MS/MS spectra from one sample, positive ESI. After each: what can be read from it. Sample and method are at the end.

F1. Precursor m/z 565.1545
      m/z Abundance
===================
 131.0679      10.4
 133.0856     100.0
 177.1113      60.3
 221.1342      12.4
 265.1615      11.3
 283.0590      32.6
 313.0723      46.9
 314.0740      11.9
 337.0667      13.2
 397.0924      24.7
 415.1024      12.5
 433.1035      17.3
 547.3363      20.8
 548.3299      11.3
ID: Ion formula probably C26H29O14+. This spectrum alone may not be enough to confirm it. Elutes at 240 s.
Possible structures for C26H28O14 [M+H]+ (probability): Isoschaftoside, O=c1cc(-c2ccc(O)cc2)oc2c(C3OC(CO)C(O)C(O)C3O)c(O)c(C3OCC(O)C(O)C3O)c(O)c12 (0.10) | Schaftoside, O=c1cc(-c2ccc(O)cc2)oc2c(C3OCC(O)C(O)C3O)c(O)c(C3OC(CO)C(O)C(O)C3O)c(O)c12 (0.08) | Apigenin 6-C-glucoside 8-C-arabinoside, O=c1cc(-c2ccc(O)cc2)oc2c(C3OC(CO)C(O)C3O)c(O)c(C3OC(CO)C(O)C(O)C3O)c(O)c12 (0.03) | other (0.79)
Assigned peaks: m/z 221.1342 C17H17+ | m/z 283.0590 C16H11O5+ | m/z 313.0723 C17H13O6+ | m/z 337.0667 C19H13O6+ | m/z 397.0924 C21H17O8+ | m/z 415.1024 C21H19O9+

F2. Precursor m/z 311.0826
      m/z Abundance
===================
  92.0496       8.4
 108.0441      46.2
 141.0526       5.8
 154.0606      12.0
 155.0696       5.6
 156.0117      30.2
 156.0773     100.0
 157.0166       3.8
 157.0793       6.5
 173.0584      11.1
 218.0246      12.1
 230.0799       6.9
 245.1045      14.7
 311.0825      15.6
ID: [M+H]+ of C12H14N4O4S, probably Sulfadimethoxine, COc1cc(NS(=O)(=O)c2ccc(N)cc2)nc(OC)n1. Class: Benzene and substituted derivatives. Elutes at 290 s.
Possible structures for C12H14N4O4S [M+H]+ (probability): Sulfadimethoxine, COc1cc(NS(=O)(=O)c2ccc(N)cc2)nc(OC)n1 (0.78) | sulphamoprine, COc1cc(OC)nc(NS(=O)(=O)c2ccc(N)cc2)n1 (0.09) | Sulfadoxine, COc1ncnc(NS(=O)(=O)c2ccc(N)cc2)c1OC (0.05) | other (0.08)
Assigned peaks: m/z 92.0496 C6H6N+ | m/z 108.0441 C6H6NO+ | m/z 154.0606 C6H8N3O2+ | m/z 155.0696 C8H11O3+ | m/z 156.0117 C6H6NO2S+ | m/z 156.0773 C6H10N3O2+ | m/z 245.1045 C12H13N4O2+ (loss of H2O2S) | m/z 311.0825 precursor

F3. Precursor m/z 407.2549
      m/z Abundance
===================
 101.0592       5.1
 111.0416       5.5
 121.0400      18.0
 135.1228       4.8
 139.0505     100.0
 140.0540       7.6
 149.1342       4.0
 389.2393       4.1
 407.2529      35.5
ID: Ion formula probably C22H35N2O5+. Elutes at 368 s.
Assigned peaks: m/z 101.0592 C5H9O2+ | m/z 121.0400 C6H5N2O+ | m/z 139.0505 C6H7N2O2+ | m/z 149.1342 C11H17+ | m/z 389.2393 C22H33N2O4+ (loss of H2O) | m/z 407.2529 precursor

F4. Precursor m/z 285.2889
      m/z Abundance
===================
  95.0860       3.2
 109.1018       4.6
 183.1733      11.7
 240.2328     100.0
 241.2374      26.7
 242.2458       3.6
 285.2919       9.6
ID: [M+H]+ of C17H36N2O; probably N-[3-(Dimethylamino)propyl]dodecanamide, CCCCCCCCCCCC(=O)NCCCN(C)C or a near isomer. Class: Fatty Acyls. Elutes at 379 s.
Possible structures for C17H36N2O [M+H]+ (probability): N-[3-(Dimethylamino)propyl]dodecanamide, CCCCCCCCCCCC(=O)NCCCN(C)C (0.90) | other (0.10)
Assigned peaks: m/z 109.1018 C8H13+ | m/z 183.1733 C12H23O+ | m/z 240.2328 C15H30NO+ (loss of C2H7N) | m/z 285.2919 precursor

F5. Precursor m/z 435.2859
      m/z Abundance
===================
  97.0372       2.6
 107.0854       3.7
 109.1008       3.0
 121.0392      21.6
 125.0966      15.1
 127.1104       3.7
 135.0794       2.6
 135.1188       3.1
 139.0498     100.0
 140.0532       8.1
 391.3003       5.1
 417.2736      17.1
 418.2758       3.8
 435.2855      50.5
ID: Likely formula C24H38N2O5 ([M+H]+, ion C24H39N2O5+). Elutes at 388 s.
Possible structures for C24H38N2O5 [M+H]+ (probability): O=C(O)CCCCCCCCCCCCCCCCC(=O)Nc1ncccc1C(=O)O (in silico) (0.11) | other (0.89)
Assigned peaks: m/z 121.0392 C6H5N2O+ | m/z 125.0966 C8H13O+ | m/z 139.0498 C6H7N2O2+ | m/z 417.2736 C24H37N2O4+ (loss of H2O) | m/z 435.2855 precursor

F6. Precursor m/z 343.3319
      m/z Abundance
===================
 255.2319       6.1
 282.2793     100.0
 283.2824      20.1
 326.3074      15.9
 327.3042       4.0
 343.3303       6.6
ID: Likely formula C20H42N2O2 ([M+H]+, ion C20H43N2O2+). Elutes at 456 s.
Possible structures for C20H42N2O2 [M+H]+ (probability): N-[2-(2-hydroxyethylamino)ethyl]hexadecanamide, CCCCCCCCCCCCCCCC(=O)NCCNCCO (0.30) | CCCCCCCCCCCCCCCC(=O)N(CCN)CCO (in silico) (0.09) | other (0.61)
Assigned peaks: m/z 255.2319 C16H31O2+ (loss of C4H12N2) | m/z 282.2793 C18H36NO+ (loss of C2H7NO) | m/z 326.3074 C20H40NO2+ (loss of NH3) | m/z 327.3042 C19H39N2O2+ (loss of CH4) | m/z 343.3303 precursor

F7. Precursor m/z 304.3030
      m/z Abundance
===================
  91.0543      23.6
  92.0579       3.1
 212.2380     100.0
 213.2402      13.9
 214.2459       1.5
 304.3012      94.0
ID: Ion formula probably C21H38N+. Elutes at 462 s.
Assigned peaks: m/z 91.0543 C7H7+ | m/z 212.2380 C14H30N+ (loss of C7H8) | m/z 304.3012 precursor

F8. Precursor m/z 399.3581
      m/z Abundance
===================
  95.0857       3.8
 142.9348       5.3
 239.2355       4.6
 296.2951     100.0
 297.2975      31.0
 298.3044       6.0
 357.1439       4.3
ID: [M+H]+ of C23H46N2O3; probably pendecamaine, CCCCCCCCCCCCCCCC(=O)NCCC[N+](C)(C)CC(=O)[O-] or a near isomer. Class: Carboxylic acids and derivatives. Elutes at 474 s.
Possible structures for C23H46N2O3 [M+H]+ (probability): pendecamaine, CCCCCCCCCCCCCCCC(=O)NCCC[N+](C)(C)CC(=O)[O-] (0.80) | other (0.20)
Assigned peaks: m/z 239.2355 C16H31O+ | m/z 296.2951 C19H38NO+

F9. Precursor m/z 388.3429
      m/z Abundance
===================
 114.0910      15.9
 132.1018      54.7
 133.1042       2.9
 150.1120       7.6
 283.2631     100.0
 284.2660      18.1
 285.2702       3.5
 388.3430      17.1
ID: [M+H]+ of C22H45NO4; probably 2-[bis(2-hydroxyethyl)amino]ethyl hexadecanoate, CCCCCCCCCCCCCCCC(=O)OCCN(CCO)CCO or a near isomer. Class: Fatty Acyls. Elutes at 486 s.
Possible structures for C22H45NO4 [M+H]+ (probability): 2-[bis(2-hydroxyethyl)amino]ethyl hexadecanoate, CCCCCCCCCCCCCCCC(=O)OCCN(CCO)CCO (0.71) | other (0.29)
Assigned peaks: m/z 114.0910 C6H12NO+ | m/z 132.1018 C6H14NO2+ | m/z 150.1120 C6H16NO3+ | m/z 283.2631 C18H35O2+ | m/z 388.3430 precursor

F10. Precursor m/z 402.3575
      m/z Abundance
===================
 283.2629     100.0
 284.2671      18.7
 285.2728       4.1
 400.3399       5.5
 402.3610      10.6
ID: [M]+ of C23H48NO4; probably 2-hexadecanoyloxyethyl-bis(2-hydroxyethyl)-methylazanium, CCCCCCCCCCCCCCCC(=O)OCC[N+](C)(CCO)CCO or a near isomer. Elutes at 496 s.
Possible structures (probability): 2-hexadecanoyloxyethyl-bis(2-hydroxyethyl)-methylazanium, CCCCCCCCCCCCCCCC(=O)OCC[N+](C)(CCO)CCO as [M]+ (0.70) | 2-[2-[2-(methylamino)ethoxy]ethoxy]ethyl hexadecanoate, CCCCCCCCCCCCCCCC(=O)OCCOCCOCCNC as [M+H]+ (0.03) | other (0.27)
Assigned peaks: m/z 283.2629 C18H35O2+ | m/z 402.3610 precursor

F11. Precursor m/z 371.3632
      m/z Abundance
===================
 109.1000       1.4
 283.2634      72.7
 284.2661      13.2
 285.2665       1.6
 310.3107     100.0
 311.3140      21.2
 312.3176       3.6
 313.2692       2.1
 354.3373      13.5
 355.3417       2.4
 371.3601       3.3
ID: Likely formula C22H46N2O2 ([M+H]+, ion C22H47N2O2+). Elutes at 500 s.
Possible structures for C22H46N2O2 [M+H]+ (probability): N-[2-(2-hydroxyethylamino)ethyl]octadecanamide, CCCCCCCCCCCCCCCCCC(=O)NCCNCCO (0.30) | N-(2-aminoethyl)-N-(2-hydroxyethyl)octadecanamide, CCCCCCCCCCCCCCCCCC(=O)N(CCN)CCO (0.03) | other (0.67)
Assigned peaks: m/z 283.2634 C18H35O2+ (loss of C4H12N2) | m/z 310.3107 C20H40NO+ (loss of C2H7NO) | m/z 354.3373 C22H44NO2+ (loss of NH3) | m/z 371.3601 precursor

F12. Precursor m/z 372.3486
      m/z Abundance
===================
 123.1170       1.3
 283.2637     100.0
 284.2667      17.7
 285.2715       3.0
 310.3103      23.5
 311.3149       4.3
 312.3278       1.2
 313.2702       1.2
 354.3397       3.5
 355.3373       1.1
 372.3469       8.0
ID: Likely formula C22H45NO3 ([M+H]+, ion C22H46NO3+). Elutes at 502 s.
Possible structures for C22H46NO3 [M]+ (probability): 2-hexadecanoyloxyethyl-(2-hydroxyethyl)-dimethylazanium, CCCCCCCCCCCCCCCC(=O)OCC[N+](C)(C)CCO (0.11) | other (0.89)
Assigned peaks: m/z 283.2637 C18H35O2+ (loss of C4H11NO) | m/z 310.3103 C20H40NO+ (loss of C2H6O2) | m/z 372.3469 precursor

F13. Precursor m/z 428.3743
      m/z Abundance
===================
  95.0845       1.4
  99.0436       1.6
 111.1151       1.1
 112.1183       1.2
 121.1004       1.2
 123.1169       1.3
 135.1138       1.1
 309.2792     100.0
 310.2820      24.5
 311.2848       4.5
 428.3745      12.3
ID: [M]+ of C25H50NO4; a weak lead is CCCCCCCCC=CCCCCCCCC(=O)OCC[N+](C)(CCO)CCO or something close to it. Elutes at 502 s.
Possible structures for C25H50NO4 [M]+ (probability): CCCCCCCCC=CCCCCCCCC(=O)OCC[N+](C)(CCO)CCO (0.59) | other (0.41)
Assigned peaks: m/z 309.2792 C20H37O2+ | m/z 428.3745 precursor

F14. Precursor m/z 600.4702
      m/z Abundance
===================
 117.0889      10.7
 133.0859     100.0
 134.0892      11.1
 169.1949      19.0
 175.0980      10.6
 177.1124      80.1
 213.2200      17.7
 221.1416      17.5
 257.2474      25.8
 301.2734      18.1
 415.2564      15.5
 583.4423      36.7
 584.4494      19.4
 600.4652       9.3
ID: [M+NH4]+ of C30H62O10; a weak lead is Polidocanol, CCCCCCCCCCCCOCCOCCOCCOCCOCCOCCOCCOCCOCCO or something close to it. Class: Organooxygen compounds. Elutes at 522 s.
Possible structures for C30H62O10 [M+NH4]+ (probability): Polidocanol, CCCCCCCCCCCCOCCOCCOCCOCCOCCOCCOCCOCCOCCO (0.58) | other (0.42)
Assigned peaks: m/z 169.1949 C12H25+ | m/z 175.0980 C8H15O4+ | m/z 213.2200 C14H29O+ | m/z 257.2474 C16H33O2+ | m/z 301.2734 C18H37O3+ | m/z 415.2564 C18H39O10+ | m/z 583.4423 C30H63O10+ (loss of NH3) | m/z 600.4652 precursor

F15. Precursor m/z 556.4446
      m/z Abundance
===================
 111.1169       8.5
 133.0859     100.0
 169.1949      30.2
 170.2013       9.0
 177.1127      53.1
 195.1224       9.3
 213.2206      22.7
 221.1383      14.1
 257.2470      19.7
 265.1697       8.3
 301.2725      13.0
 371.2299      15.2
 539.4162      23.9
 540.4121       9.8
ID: [M+NH4]+ of C28H58O9; a weak lead is Octaethylene glycol monododecyl ether, CCCCCCCCCCCCOCCOCCOCCOCCOCCOCCOCCOCCO or something close to it. Class: Organooxygen compounds. Elutes at 523 s.
Possible structures for C28H58O9 [M+NH4]+ (probability): Octaethylene glycol monododecyl ether, CCCCCCCCCCCCOCCOCCOCCOCCOCCOCCOCCOCCO (0.60) | other (0.40)
Assigned peaks: m/z 111.1169 C8H15+ | m/z 169.1949 C12H25+ | m/z 195.1224 C8H19O5+ | m/z 213.2206 C14H29O+ | m/z 221.1383 C10H21O5+ | m/z 257.2470 C16H33O2+ | m/z 301.2725 C18H37O3+ | m/z 371.2299 C16H35O9+ | m/z 539.4162 C28H59O9+ (loss of NH3) | m/z 540.4121 C27H58NO9+ (loss of CH4)

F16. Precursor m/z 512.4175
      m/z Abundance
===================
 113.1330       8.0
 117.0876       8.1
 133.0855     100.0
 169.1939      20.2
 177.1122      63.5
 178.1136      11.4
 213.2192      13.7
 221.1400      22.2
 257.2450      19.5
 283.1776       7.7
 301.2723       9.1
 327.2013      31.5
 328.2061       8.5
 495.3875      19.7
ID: [M+NH4]+ of C26H54O8; a weak lead is Dodecylheptaglycol, CCCCCCCCCCCCOCCOCCOCCOCCOCCOCCOCCO or something close to it. Class: Organooxygen compounds. Elutes at 525 s.
Possible structures for C26H54O8 [M+NH4]+ (probability): Dodecylheptaglycol, CCCCCCCCCCCCOCCOCCOCCOCCOCCOCCOCCO (0.64) | other (0.36)
Assigned peaks: m/z 113.1330 C8H17+ | m/z 169.1939 C12H25+ | m/z 213.2192 C14H29O+ | m/z 221.1400 C10H21O5+ | m/z 257.2450 C16H33O2+ | m/z 283.1776 C12H27O7+ | m/z 327.2013 C14H31O8+ | m/z 495.3875 C26H55O8+ (loss of NH3)

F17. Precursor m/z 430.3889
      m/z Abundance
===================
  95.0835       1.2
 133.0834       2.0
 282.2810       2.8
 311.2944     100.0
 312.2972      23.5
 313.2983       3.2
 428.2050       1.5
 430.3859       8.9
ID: [M]+ of C25H52NO4; a weak lead is bis(2-hydroxyethyl)-methyl-(2-octadecanoyloxyethyl)azanium, CCCCCCCCCCCCCCCCCC(=O)OCC[N+](C)(CCO)CCO or something close to it. Elutes at 539 s.
Possible structures (probability): bis(2-hydroxyethyl)-methyl-(2-octadecanoyloxyethyl)azanium, CCCCCCCCCCCCCCCCCC(=O)OCC[N+](C)(CCO)CCO as [M]+ (0.62) | 2-(2-prop-2-enoxyethoxy)ethyl octadecanoate, C=CCOCCOCCOC(=O)CCCCCCCCCCCCCCCCC as [M+NH4]+ (0.04) | 2-[2-[2-(methylamino)ethoxy]ethoxy]ethyl octadecanoate, CCCCCCCCCCCCCCCCCC(=O)OCCOCCOCCNC as [M+H]+ (0.03) | other (0.31)
Assigned peaks: m/z 311.2944 C20H39O2+ | m/z 430.3859 precursor

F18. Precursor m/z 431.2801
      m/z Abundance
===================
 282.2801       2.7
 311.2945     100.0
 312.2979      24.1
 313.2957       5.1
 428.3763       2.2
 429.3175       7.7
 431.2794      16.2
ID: Ion formula probably C26H39O5+. This scan alone may not settle the call. Elutes at 540 s.

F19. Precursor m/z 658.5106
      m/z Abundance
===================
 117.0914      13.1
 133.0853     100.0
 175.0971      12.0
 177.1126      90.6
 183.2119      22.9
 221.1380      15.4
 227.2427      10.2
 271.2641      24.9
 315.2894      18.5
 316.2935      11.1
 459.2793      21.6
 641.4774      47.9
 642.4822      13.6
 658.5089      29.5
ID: [M+NH4]+ of C33H68O11; a weak lead is C13-Alcohol-10-ethoxylate, CCCCCCCCCCCCCOCCOCCOCCOCCOCCOCCOCCOCCOCCOCCO or something close to it. Class: Organooxygen compounds. Elutes at 548 s.
Possible structures for C33H68O11 [M+NH4]+ (probability): C13-Alcohol-10-ethoxylate, CCCCCCCCCCCCCOCCOCCOCCOCCOCCOCCOCCOCCOCCOCCO (0.41) | CC(C)CCCCCCCCCCOCCOCCOCCOCCOCCOCCOCCOCCOCCOCCO (0.04) | other (0.55)
Assigned peaks: m/z 117.0914 C6H13O2+ | m/z 175.0971 C8H15O4+ | m/z 183.2119 C13H27+ | m/z 221.1380 C10H21O5+ | m/z 271.2641 C17H35O2+ | m/z 315.2894 C19H39O3+ | m/z 459.2793 C20H43O11+ | m/z 641.4774 C33H69O11+ (loss of NH3) | m/z 658.5089 precursor

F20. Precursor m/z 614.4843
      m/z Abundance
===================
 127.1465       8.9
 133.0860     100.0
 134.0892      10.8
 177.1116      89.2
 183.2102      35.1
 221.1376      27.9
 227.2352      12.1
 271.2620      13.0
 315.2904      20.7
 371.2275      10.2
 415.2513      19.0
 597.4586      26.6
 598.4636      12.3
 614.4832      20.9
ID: [M+NH4]+ of C31H64O10; a weak lead is CCCCCCCCCCCCCOCCOCCOCCOCCOCCOCCOCCOCCOCCO or something close to it. Class: Organooxygen compounds. Elutes at 549 s.
Possible structures for C31H64O10 [M+NH4]+ (probability): CCCCCCCCCCCCCOCCOCCOCCOCCOCCOCCOCCOCCOCCO (0.37) | CC(C)CCCCCCCCCCOCCOCCOCCOCCOCCOCCOCCOCCOCCO (0.06) | CCCCCCCCCCC(C)COCCOCCOCCOCCOCCOCCOCCOCCOCCO (0.04) | other (0.53)
Assigned peaks: m/z 127.1465 C9H19+ | m/z 183.2102 C13H27+ | m/z 221.1376 C10H21O5+ | m/z 227.2352 C15H31O+ | m/z 271.2620 C17H35O2+ | m/z 315.2904 C19H39O3+ | m/z 371.2275 C16H35O9+ | m/z 415.2513 C18H39O10+ | m/z 597.4586 C31H65O10+ (loss of NH3) | m/z 614.4832 precursor

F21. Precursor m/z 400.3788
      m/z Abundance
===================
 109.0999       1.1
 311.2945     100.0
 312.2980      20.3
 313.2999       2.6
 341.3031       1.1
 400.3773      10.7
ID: [M]+ of C24H50NO3; a weak lead is 2-hydroxyethyl-dimethyl-(2-octadecanoyloxyethyl)azanium, CCCCCCCCCCCCCCCCCC(=O)OCC[N+](C)(C)CCO or something close to it. Elutes at 549 s.
Possible structures for C24H50NO3 [M]+ (probability): 2-hydroxyethyl-dimethyl-(2-octadecanoyloxyethyl)azanium, CCCCCCCCCCCCCCCCCC(=O)OCC[N+](C)(C)CCO (0.59) | other (0.41)
Assigned peaks: m/z 311.2945 C20H39O2+ (loss of C4H11NO) | m/z 400.3773 precursor

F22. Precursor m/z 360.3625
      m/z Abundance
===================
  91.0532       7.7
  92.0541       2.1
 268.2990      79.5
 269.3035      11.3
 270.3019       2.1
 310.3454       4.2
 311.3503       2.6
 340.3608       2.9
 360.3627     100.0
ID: [M]+ of C25H46N; probably Cetalkonium, CCCCCCCCCCCCCCCC[N+](C)(C)Cc1ccccc1 or a near isomer. Elutes at 550 s.
Possible structures for C25H46N [M]+ (probability): Cetalkonium, CCCCCCCCCCCCCCCC[N+](C)(C)Cc1ccccc1 (0.83) | other (0.17)
Assigned peaks: m/z 91.0532 C7H7+ | m/z 268.2990 C18H38N+ (loss of C7H8) | m/z 310.3454 C21H44N+ (loss of C4H2) | m/z 360.3627 precursor

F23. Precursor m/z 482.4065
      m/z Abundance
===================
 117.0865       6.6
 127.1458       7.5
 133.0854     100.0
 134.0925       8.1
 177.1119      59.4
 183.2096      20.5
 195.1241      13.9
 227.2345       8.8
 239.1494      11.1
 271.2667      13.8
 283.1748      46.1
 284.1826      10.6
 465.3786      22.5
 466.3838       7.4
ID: Likely formula C25H52O7 ([M+NH4]+, ion C25H56NO7+). Elutes at 555 s.
Possible structures for C25H52O7 [M+NH4]+ (probability): CCCCCCCCCCCCCOCCOCCOCCOCCOCCOCCO (0.24) | CCCCCCCCCCCC(C)OCCOCCOCCOCCOCCOCCO (in silico) (0.08) | other (0.68)
Assigned peaks: m/z 183.2096 C13H27+ | m/z 195.1241 C8H19O5+ | m/z 227.2345 C15H31O+ | m/z 239.1494 C10H23O6+ | m/z 283.1748 C12H27O7+ | m/z 465.3786 C25H53O7+ (loss of NH3)

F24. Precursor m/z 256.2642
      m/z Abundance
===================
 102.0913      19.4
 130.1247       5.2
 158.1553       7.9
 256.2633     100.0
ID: Likely formula C16H33NO ([M+H]+, ion C16H34NO+). Elutes at 570 s.
Possible structures for C16H33NO [M+H]+ (probability): N-(9-methyldecyl)pentanamide, CCCCC(=O)NCCCCCCCCC(C)C (0.36) | N-undecylpentanamide, CCCCCCCCCCCNC(=O)CCCC (0.14) | N,N-dimethyltetradecanamide, CCCCCCCCCCCCCC(=O)N(C)C (0.06) | 3-methyl-N-undecylbutanamide, CCCCCCCCCCCNC(=O)CC(C)C (0.05) | other (0.39)
Assigned peaks: m/z 102.0913 C5H12NO+ | m/z 158.1553 C9H20NO+ (loss of C7H14) | m/z 256.2633 precursor

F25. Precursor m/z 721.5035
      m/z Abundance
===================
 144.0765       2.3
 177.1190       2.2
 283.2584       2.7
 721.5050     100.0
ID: Ion formula probably C36H74NaO12+. This ion alone may not settle the call. Elutes at 571 s.

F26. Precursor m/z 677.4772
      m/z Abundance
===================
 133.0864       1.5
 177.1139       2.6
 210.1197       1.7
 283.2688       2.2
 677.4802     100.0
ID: [M+Na]+ of C34H70O11; a weak lead is CCCCCCCCCCCCCCOCCOCCOCCOCCOCCOCCOCCOCCOCCOCCO or something close to it. Class: Organooxygen compounds. This ion alone may not settle the call. Elutes at 573 s.

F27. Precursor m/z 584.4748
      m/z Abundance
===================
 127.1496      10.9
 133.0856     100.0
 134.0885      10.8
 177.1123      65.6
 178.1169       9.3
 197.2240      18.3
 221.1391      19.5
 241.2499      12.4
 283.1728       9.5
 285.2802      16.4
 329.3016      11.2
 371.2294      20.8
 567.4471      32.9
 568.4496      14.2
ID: [M+NH4]+ of C30H62O9; a weak lead is CCCCCCCCCCCCCCOCCOCCOCCOCCOCCOCCOCCOCCO or something close to it. Class: Organooxygen compounds. Elutes at 578 s.
Possible structures for C30H62O9 [M+NH4]+ (probability): CCCCCCCCCCCCCCOCCOCCOCCOCCOCCOCCOCCOCCO (0.52) | other (0.48)
Assigned peaks: m/z 127.1496 C9H19+ | m/z 197.2240 C14H29+ | m/z 221.1391 C10H21O5+ | m/z 241.2499 C16H33O+ | m/z 283.1728 C12H27O7+ | m/z 285.2802 C18H37O2+ | m/z 371.2294 C16H35O9+ | m/z 567.4471 C30H63O9+ (loss of NH3)

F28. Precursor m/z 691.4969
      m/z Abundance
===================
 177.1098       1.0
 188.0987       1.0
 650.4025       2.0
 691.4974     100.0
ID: Ion formula probably C35H72NaO11+. This scan alone may not settle the call. Elutes at 601 s.

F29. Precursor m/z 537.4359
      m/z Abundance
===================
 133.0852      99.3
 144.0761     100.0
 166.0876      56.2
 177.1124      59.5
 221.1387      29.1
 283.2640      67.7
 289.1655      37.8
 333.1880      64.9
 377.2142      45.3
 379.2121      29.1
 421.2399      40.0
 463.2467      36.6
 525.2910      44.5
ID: Likely formula C29H60O8 ([M+H]+, ion C29H61O8+). Elutes at 609 s.
Possible structures for C29H60O8 [M+H]+ (probability): CCCCCCCCCCCCCCCOCCOCCOCCOCCOCCOCCOCCO (0.44) | CCCCCCCCCCCCCOCC(C)OCC(C)OCCOCCOCCOCCOCCO (0.04) | other (0.52)
Assigned peaks: m/z 283.2640 C18H35O2+ | m/z 289.1655 C14H25O6+

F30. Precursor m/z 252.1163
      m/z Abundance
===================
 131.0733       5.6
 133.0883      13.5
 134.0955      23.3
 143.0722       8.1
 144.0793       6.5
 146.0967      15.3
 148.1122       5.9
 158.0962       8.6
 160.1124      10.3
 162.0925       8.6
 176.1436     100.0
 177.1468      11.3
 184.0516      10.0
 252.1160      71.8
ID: Tentative formulas, best first: C12H18N3OS+ (score 0.38, explains 91%). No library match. Elutes at 854 s.

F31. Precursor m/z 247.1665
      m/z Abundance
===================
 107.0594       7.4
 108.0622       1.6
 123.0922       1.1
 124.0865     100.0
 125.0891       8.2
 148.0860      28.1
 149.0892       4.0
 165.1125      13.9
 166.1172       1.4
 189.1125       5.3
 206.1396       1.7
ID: Ion formula probably C12H19N6+. Elutes at 857 s.
Assigned peaks: m/z 107.0594 C6H7N2+ | m/z 124.0865 C6H10N3+ | m/z 148.0860 C8H10N3+ (loss of C4H9N3) | m/z 165.1125 C8H13N4+ (loss of C4H6N2) | m/z 189.1125 C10H13N4+ (loss of C2H6N2)

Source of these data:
Source given for the study: Homo sapiens
Instrument: maXis
Preparation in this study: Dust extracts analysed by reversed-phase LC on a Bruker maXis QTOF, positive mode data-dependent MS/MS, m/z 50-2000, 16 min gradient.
Health: no asthma
Material: child mattress dust
Study: Mattress Dust
